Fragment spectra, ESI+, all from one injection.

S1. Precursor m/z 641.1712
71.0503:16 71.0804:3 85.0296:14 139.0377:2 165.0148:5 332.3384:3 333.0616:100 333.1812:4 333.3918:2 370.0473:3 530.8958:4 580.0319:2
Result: The ion is C28H33O17+. This scan alone may not settle the call.

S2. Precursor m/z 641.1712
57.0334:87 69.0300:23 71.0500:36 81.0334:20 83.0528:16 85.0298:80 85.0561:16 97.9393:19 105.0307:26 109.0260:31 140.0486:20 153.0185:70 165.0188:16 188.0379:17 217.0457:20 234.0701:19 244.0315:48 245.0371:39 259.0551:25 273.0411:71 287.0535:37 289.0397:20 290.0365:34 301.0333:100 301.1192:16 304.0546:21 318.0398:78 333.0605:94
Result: Ion C28H33O17+, likely [M+H]+ of C28H32O17; structure open.

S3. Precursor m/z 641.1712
71.0499:13[C4H7O+] 85.0290:14[C4H5O2+] 129.0516:2 333.0612:100[C16H13O8+] 333.2920:2 334.0620:3
Result: Likely laricitrin 3-O-rutinoside, COc1cc(-c2oc3cc(O)cc(O)c3c(=O)c2OC2OC(COC3OC(C)C(O)C(O)C3O)C(O)C(O)C2O)cc(O)c1O or a close isomer (C28H32O17, [M+H]+).

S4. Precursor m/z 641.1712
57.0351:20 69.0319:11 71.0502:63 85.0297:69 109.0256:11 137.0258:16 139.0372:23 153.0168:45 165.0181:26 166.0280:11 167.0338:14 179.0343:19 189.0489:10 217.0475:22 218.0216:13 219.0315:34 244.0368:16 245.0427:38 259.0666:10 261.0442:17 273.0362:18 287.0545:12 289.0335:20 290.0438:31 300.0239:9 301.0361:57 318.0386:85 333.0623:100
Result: The ion is C28H33O17+.

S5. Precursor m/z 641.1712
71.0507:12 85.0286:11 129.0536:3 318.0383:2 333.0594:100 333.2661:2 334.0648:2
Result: The ion is C28H33O17+.

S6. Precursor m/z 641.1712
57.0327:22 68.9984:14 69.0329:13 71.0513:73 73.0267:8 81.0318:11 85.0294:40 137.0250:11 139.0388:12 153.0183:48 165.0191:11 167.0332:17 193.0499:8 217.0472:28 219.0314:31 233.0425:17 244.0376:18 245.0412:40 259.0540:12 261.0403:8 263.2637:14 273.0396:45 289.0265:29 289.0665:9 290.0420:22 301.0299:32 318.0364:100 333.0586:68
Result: Likely laricitrin 3-O-rutinoside, COc1cc(-c2oc3cc(O)cc(O)c3c(=O)c2OC2OC(COC3OC(C)C(O)C(O)C3O)C(O)C(O)C2O)cc(O)c1O or a close isomer (C28H32O17, [M+H]+).

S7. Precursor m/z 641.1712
57.0345:14 69.0335:11[C4H5O+] 71.0493:73[C4H7O+] 85.0280:39[C4H5O2+] 111.0085:16[C5H3O3+] 137.0216:11 139.0367:17 147.0399:8 153.0169:54 165.0222:10 167.0304:15 167.0677:10 189.0481:11 206.0541:11 217.0474:21 219.0299:19 227.0355:8 233.0356:8 244.0325:27 245.0396:49 273.0403:38[C14H9O6+] 277.0649:11 289.0369:16 290.0444:20 300.0203:9 301.0345:61[C15H9O7+] 318.0370:100[C15H10O8+•] 333.0599:85[C16H13O8+]
Result: Likely laricitrin 3-O-rutinoside, COc1cc(-c2oc3cc(O)cc(O)c3c(=O)c2OC2OC(COC3OC(C)C(O)C(O)C3O)C(O)C(O)C2O)cc(O)c1O or a close isomer (C28H32O17, [M+H]+).

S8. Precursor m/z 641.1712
57.0365:3 71.0490:11[C4H7O+] 85.0281:12[C4H5O2+] 333.0600:100[C16H13O8+] 333.2261:3
Result: Likely laricitrin 3-O-rutinoside, COc1cc(-c2oc3cc(O)cc(O)c3c(=O)c2OC2OC(COC3OC(C)C(O)C(O)C3O)C(O)C(O)C2O)cc(O)c1O or a close isomer (C28H32O17, [M+H]+).

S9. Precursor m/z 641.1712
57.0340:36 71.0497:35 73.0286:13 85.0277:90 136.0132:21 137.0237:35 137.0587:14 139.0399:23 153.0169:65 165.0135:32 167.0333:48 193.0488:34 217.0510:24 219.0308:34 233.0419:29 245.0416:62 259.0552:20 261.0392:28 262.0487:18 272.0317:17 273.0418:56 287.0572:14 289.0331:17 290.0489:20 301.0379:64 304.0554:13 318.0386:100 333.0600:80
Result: The ion is C28H33O17+.

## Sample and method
Sample origin: Ginkgo biloba
Mass spectrometer: 6520B Q-TOF LC/MS
Run details: run type: standard
Dataset: MS/MS spectra of 48 purified compounds from Ginkgo Biloba
Keywords: Purified compounds from Ginkgo Biloba
